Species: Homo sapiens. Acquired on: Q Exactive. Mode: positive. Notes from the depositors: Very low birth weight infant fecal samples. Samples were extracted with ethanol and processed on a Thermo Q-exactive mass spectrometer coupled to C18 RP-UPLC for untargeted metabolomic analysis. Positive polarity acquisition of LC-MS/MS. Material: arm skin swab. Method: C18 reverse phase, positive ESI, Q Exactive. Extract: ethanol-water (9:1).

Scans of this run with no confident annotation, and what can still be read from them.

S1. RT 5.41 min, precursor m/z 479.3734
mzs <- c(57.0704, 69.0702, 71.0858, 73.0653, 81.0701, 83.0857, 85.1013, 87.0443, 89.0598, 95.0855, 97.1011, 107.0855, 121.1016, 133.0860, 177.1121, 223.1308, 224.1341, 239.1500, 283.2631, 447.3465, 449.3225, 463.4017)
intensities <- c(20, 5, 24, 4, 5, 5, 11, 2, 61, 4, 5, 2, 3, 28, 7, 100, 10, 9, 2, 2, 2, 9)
assignment <- c("C4H9+", "C5H9+", "C5H11+", NA, "C6H9+", "C6H11+", "C6H13+", NA, NA, "C7H11+", "C7H13+", NA, NA, NA, NA, "C11H20NaO3+", NA, NA, NA, NA, NA, NA)
-> Ion formula probably C27H52NaO5+.

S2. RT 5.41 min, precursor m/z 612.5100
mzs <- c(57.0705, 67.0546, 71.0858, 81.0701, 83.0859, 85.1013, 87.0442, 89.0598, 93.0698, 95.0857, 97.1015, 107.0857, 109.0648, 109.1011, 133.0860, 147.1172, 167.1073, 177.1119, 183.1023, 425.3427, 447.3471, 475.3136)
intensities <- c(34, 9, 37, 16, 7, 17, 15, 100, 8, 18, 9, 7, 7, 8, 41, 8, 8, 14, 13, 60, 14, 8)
assignment <- c("C4H9+", "C5H7+", "C5H11+", "C6H9+", "C6H11+", "C6H13+", "C4H7O2+", NA, "C7H9+", "C7H11+", "C7H13+", "C8H11+", "C7H9O+", "C8H13+", NA, "C11H15+", "C10H15O2+", NA, "C10H15O3+", NA, NA, NA)
-> C32H70NO9+; most likely C32H66O9 as [M+NH4]+. No structure assigned.
Possible structures for C32H66O9 [M+NH4]+ (probability): CCCCCCCCCCCCCCCCOCCOCCOCCOCCOCCOCCOCCOCCO 47% | something else 53%

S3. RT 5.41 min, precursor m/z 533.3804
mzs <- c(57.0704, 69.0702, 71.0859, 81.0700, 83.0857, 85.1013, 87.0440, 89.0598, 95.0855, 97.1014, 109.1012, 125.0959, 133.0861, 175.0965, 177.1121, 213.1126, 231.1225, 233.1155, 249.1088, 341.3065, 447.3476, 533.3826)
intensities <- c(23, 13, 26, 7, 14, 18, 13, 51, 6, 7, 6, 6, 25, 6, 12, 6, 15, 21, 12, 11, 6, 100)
assignment <- c("C4H9+", "C5H9+", "C5H11+", "C6H9+", "C6H11+", "C6H13+", "C4H7O2+", NA, "C7H11+", "C7H13+", "C8H13+", NA, NA, "C8H15O4+", NA, "C11H17O4+", "C11H19O5+", "C12H18NaO3+", "C12H18NaO4+", "C21H41O3+", NA, "C30H54NaO6+ (precursor)")
-> Ion formula probably C30H54NaO6+.

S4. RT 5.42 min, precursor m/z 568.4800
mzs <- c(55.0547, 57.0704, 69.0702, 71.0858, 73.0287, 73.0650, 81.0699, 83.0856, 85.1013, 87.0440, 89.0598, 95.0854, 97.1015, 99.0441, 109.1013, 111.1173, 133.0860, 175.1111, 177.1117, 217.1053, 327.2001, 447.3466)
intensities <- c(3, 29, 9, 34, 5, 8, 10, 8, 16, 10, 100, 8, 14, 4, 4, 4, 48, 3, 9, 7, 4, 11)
assignment <- c(NA, "C4H9+", "C5H9+", "C5H11+", "C3H5O2+", "C4H9O+", "C6H9+", "C6H11+", "C6H13+", "C4H7O2+", NA, "C7H11+", "C7H13+", "C5H7O2+", NA, NA, NA, NA, NA, NA, NA, NA)
-> [M+NH4]+ of C30H62O8; a weak lead is CCCCCCCCCCCCCCCCOCCOCCOCCOCCOCCOCCOCCO or something close to it.
Possible structures for C30H62O8 [M+NH4]+ (probability): CCCCCCCCCCCCCCCCOCCOCCOCCOCCOCCOCCOCCO 56% | something else 44%

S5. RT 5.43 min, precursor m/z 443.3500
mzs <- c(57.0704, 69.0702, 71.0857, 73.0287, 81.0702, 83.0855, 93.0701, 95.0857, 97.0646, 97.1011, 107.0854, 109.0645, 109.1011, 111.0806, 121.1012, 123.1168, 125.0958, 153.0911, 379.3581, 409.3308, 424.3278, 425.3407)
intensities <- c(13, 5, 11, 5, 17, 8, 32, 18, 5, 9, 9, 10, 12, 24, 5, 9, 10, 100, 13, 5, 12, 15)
assignment <- c("C4H9+", "C5H9+", "C5H11+", "C3H5O2+", "C6H9+", "C6H11+", "C7H9+", "C7H11+", "C6H9O+", "C7H13+", "C8H11+", "C7H9O+", "C8H13+", "C7H11O+", NA, "C9H15+", NA, "C9H13O2+", NA, NA, NA, "C29H45O2+ (loss of H2O)")
-> C29H47O3+; most likely C29H46O3 as [M+H]+. No structure assigned.
Possible structures for C29H46O3 [M+H]+ (probability): 7-Oxocholesteryl acetate, CC(=O)OC1CCC2(C)C(=CC(=O)C3C2CCC2(C)C(C(C)CCCC(C)C)CCC32)C1 23% | CC(=O)C1(O)CCC2(C)C(=CC(=O)C3C2CCC2(C)C(C(C)CCCC(C)C)CCC32)C1 4% | something else 73%

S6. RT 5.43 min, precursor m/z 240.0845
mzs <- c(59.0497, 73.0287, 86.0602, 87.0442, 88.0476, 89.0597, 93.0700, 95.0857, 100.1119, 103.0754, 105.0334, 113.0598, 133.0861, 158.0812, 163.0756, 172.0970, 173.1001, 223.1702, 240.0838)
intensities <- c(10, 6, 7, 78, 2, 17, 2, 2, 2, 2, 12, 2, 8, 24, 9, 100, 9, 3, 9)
assignment <- c("C3H7O+", "C3H5O2+", "C4H8NO+", "C4H7O2+", NA, "C4H9O2+", NA, NA, NA, NA, "C7H5O+", NA, "C6H13O3+", "C7H12NO3+ (loss of C2H3NaO2)", NA, "C8H14NO3+ (loss of CHNaO2)", NA, NA, "C9H15NNaO5+ (precursor)")
-> C9H15NNaO5+; most likely C9H15NO5 as [M+Na]+. No structure assigned. This ion alone may not settle the call.

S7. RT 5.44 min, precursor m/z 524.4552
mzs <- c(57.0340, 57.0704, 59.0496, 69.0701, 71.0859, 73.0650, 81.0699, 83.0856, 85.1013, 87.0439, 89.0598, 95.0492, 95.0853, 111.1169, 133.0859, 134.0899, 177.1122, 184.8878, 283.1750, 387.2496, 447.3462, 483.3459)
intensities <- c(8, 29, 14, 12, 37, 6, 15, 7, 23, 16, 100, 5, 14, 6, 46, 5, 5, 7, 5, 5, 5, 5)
assignment <- c("C3H5O+", "C4H9+", "C3H7O+", "C5H9+", "C5H11+", "C4H9O+", "C6H9+", "C6H11+", "C6H13+", "C4H7O2+", NA, "C6H7O+", "C7H11+", "C8H15+", NA, NA, NA, NA, "C12H27O7+", NA, NA, NA)
-> [M+NH4]+ of C28H58O7; a weak lead is CCCCCCCCCCCCCCCCOCCOCCOCCOCCOCCOCCO or something close to it.
Possible structures for C28H58O7 [M+NH4]+ (probability): CCCCCCCCCCCCCCCCOCCOCCOCCOCCOCCOCCO 63% | something else 37%

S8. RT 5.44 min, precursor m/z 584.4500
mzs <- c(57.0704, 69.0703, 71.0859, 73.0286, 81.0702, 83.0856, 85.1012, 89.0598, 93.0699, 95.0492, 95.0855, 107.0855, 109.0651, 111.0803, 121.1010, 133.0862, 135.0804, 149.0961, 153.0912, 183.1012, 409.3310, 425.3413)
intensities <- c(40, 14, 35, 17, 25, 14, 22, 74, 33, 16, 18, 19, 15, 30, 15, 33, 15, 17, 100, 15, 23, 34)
assignment <- c("C4H9+", "C5H9+", "C5H11+", "C3H5O2+", "C6H9+", "C6H11+", "C6H13+", NA, "C7H9+", "C6H7O+", "C7H11+", "C8H11+", "C7H9O+", "C7H11O+", NA, NA, "C9H11O+", "C10H13O+", "C9H13O2+", "C10H15O3+", "C25H45O4+", NA)
-> C33H62NO7+; most likely C33H58O7 as [M+NH4]+. No structure assigned.

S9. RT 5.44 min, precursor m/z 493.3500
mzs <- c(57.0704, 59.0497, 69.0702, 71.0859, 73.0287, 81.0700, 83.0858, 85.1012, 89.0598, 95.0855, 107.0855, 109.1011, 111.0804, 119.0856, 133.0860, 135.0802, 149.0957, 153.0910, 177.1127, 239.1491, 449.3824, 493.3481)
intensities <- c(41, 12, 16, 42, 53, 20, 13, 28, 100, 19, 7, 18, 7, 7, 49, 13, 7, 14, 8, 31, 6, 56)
assignment <- c("C4H9+", "C3H7O+", "C5H9+", "C5H11+", "C3H5O2+", "C6H9+", "C6H11+", "C6H13+", NA, "C7H11+", "C8H11+", "C8H13+", "C7H11O+", "C9H11+", NA, "C9H11O+", "C10H13O+", "C9H13O2+", NA, "C10H23O6+", NA, "C27H50NaO6+ (precursor)")
-> Ion formula probably C27H50NaO6+.

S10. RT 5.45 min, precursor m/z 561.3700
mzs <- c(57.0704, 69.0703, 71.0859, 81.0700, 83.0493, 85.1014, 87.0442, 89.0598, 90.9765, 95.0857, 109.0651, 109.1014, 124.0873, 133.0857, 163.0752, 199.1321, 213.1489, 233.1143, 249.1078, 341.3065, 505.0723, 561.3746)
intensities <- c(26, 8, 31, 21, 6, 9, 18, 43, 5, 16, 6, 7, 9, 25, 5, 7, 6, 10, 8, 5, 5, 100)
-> Low-mass fragments fit 109.1014 C8H13+, 95.0857 C7H11+, 89.0598 C4H9O2+, 87.0442 C4H7O2+, 85.1014 C6H13+, 81.0700 C6H9+, 71.0859 C5H11+, 69.0703 C5H9+, 57.0704 C4H9+. Commonly read as 89.0598 (polyethylene glycol unit), though other structures fit.

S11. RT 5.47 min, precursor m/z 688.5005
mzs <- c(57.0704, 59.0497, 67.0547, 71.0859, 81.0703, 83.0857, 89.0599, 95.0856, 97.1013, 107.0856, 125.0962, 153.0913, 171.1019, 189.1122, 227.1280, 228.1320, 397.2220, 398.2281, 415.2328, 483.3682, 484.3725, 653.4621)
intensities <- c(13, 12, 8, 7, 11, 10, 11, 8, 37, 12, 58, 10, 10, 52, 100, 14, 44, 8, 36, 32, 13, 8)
assignment <- c("C4H9+", "C3H7O+", "C5H7+", "C5H11+", "C6H9+", "C6H11+", NA, "C7H11+", "C7H13+", "C8H11+", NA, "C9H13O2+", "C9H15O3+", "C9H17O4+", "C12H19O4+", NA, NA, NA, "C21H35O8+", "C28H51O6+", NA, "C37H65O9+ (loss of H2O + NH3)")
-> Ion formula probably C37H70NO10+.

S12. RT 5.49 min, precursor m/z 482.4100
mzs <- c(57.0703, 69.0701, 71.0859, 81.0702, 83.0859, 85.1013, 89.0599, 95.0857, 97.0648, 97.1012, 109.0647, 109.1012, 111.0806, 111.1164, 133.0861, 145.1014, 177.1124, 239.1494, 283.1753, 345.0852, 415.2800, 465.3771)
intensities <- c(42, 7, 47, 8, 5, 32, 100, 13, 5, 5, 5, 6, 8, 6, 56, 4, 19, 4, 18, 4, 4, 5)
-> Low-mass fragments fit 111.1164 C8H15+, 109.1012 C8H13+, 95.0857 C7H11+, 89.0599 C4H9O2+, 85.1013 C6H13+, 81.0702 C6H9+, 71.0859 C5H11+, 69.0701 C5H9+, 57.0703 C4H9+. Commonly read as 89.0599 (polyethylene glycol unit), though other structures fit.

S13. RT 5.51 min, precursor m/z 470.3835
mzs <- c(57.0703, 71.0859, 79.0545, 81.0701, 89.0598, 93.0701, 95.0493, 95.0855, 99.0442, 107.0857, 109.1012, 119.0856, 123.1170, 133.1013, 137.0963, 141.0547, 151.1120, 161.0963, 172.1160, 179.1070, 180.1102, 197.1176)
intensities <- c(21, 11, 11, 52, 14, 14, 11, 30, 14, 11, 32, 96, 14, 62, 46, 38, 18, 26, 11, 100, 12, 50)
assignment <- c("C4H9+", "C5H11+", "C6H7+", "C6H9+", NA, "C7H9+", "C6H7O+", "C7H11+", "C5H7O2+", "C8H11+", "C8H13+", "C9H11+", "C9H15+", "C10H13+", "C9H13O+", "C7H9O3+", "C10H15O+", "C11H13O+", NA, "C11H15O2+", NA, "C11H17O3+")
-> Ion formula probably C27H52NO5+. This ion alone may not settle the call.

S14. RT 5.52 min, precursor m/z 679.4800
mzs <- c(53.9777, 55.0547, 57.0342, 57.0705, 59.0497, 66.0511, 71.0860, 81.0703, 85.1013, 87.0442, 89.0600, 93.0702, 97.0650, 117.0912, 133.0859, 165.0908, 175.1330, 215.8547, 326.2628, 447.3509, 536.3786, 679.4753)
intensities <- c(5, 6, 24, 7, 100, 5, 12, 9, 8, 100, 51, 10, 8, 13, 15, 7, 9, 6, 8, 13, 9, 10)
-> Candidate ion formulas, none certain: C39H67O9+ 0.56. If right, neutral C39H66O9, [M+H]+. Under C39H67O9+: fragments: 175.1330 C9H19O3+, 165.0908 C10H13O2+, 117.0912 C6H13O2+, 97.0650 C6H9O+, 93.0702 C7H9+, 87.0442 C4H7O2+, 85.1013 C6H13+, 81.0703 C6H9+, 71.0860 C5H11+, 59.0497 C3H7O+, 57.0705 C4H9+, 57.0342 C3H5O+, 55.0547 C4H7+.

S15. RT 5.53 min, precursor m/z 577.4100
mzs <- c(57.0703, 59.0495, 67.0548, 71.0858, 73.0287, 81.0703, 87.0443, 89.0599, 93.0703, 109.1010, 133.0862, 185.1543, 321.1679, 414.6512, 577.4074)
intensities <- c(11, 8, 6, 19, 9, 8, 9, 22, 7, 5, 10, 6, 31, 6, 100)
assignment <- c("C4H9+", "C3H7O+", "C5H7+", "C5H11+", "C3H5O2+", "C6H9+", "C4H7O2+", NA, "C7H9+", "C8H13+", NA, "C11H21O2+", "C18H25O5+", NA, "C34H57O7+ (precursor)")
-> Ion formula probably C34H57O7+. This scan alone may not settle the call.

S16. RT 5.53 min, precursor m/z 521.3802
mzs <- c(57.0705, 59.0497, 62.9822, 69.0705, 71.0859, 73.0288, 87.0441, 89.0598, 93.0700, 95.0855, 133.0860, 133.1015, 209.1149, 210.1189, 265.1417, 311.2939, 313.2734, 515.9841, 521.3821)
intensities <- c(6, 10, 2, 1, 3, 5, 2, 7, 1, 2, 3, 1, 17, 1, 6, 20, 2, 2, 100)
assignment <- c("C4H9+", "C3H7O+", NA, "C5H9+", "C5H11+", "C3H5O2+", "C4H7O2+", NA, "C7H9+", "C7H11+", NA, "C10H13+", "C10H18NaO3+", NA, "C13H22NaO4+", "C20H39O2+", "C19H37O3+", NA, "C29H54NaO6+ (precursor)")
-> Ion formula probably C29H54NaO6+.

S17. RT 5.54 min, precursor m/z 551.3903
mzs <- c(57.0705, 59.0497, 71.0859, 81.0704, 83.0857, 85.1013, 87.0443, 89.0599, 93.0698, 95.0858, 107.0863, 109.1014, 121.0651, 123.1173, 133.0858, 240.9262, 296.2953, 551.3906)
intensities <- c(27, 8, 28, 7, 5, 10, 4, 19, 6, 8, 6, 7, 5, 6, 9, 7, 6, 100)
assignment <- c("C4H9+", "C3H7O+", "C5H11+", "C6H9+", "C6H11+", "C6H13+", "C4H7O2+", NA, "C7H9+", "C7H11+", "C8H11+", "C8H13+", "C8H9O+", "C9H15+", NA, NA, NA, "C30H56NaO7+ (precursor)")
-> Ion formula probably C30H56NaO7+.

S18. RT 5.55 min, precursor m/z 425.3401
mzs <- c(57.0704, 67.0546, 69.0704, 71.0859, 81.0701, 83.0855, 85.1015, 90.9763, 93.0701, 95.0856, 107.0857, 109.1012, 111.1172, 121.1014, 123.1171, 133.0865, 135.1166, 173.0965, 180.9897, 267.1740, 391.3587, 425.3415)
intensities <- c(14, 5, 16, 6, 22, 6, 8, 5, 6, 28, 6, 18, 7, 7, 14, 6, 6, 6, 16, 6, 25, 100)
assignment <- c("C4H9+", "C5H7+", "C5H9+", "C5H11+", "C6H9+", "C6H11+", "C6H13+", NA, "C7H9+", "C7H11+", "C8H11+", "C8H13+", "C8H15+", NA, "C9H15+", NA, "C10H15+", "C12H13O+", NA, "C19H23O+", NA, "C29H45O2+ (precursor)")
-> Ion formula probably C29H45O2+.

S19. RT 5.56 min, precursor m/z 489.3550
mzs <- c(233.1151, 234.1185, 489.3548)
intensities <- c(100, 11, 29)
assignment <- c("C12H18NaO3+", NA, "C28H50NaO5+ (precursor)")
-> Ion formula probably C28H50NaO5+.

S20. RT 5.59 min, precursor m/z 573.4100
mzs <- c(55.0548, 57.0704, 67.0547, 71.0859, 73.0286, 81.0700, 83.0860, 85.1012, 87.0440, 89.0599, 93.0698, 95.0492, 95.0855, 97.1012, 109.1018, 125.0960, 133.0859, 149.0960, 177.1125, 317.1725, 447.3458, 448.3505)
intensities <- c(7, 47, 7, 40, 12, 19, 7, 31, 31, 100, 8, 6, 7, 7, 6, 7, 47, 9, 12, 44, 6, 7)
assignment <- c("C4H7+", "C4H9+", "C5H7+", "C5H11+", "C3H5O2+", "C6H9+", "C6H11+", "C6H13+", "C4H7O2+", NA, "C7H9+", "C6H7O+", "C7H11+", "C7H13+", "C8H13+", NA, NA, "C10H13O+", NA, "C17H26NaO4+", NA, NA)
-> C33H58NaO6+; most likely C33H58O6 as [M+Na]+. No structure assigned. This scan alone may not settle the call.

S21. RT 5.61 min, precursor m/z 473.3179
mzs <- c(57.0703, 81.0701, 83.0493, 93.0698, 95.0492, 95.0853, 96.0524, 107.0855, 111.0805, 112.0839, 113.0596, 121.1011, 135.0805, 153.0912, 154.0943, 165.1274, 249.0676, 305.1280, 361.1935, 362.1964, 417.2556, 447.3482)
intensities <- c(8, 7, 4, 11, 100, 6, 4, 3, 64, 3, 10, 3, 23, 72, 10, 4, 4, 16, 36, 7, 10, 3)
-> The ion is C29H46O3P+. This scan alone may not settle the call.

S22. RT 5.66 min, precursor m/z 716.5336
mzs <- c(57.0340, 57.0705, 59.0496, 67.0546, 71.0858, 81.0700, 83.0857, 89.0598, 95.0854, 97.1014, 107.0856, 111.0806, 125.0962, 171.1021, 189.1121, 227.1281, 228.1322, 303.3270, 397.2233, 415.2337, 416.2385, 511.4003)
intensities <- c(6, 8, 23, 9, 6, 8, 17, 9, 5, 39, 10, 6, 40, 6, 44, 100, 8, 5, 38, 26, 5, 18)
assignment <- c("C3H5O+", "C4H9+", "C3H7O+", "C5H7+", "C5H11+", "C6H9+", "C6H11+", NA, "C7H11+", "C7H13+", "C8H11+", "C7H11O+", NA, "C9H15O3+", "C9H17O4+", "C12H19O4+", NA, NA, NA, "C21H35O8+", NA, "C30H55O6+")
-> Ion formula probably C39H74NO10+.
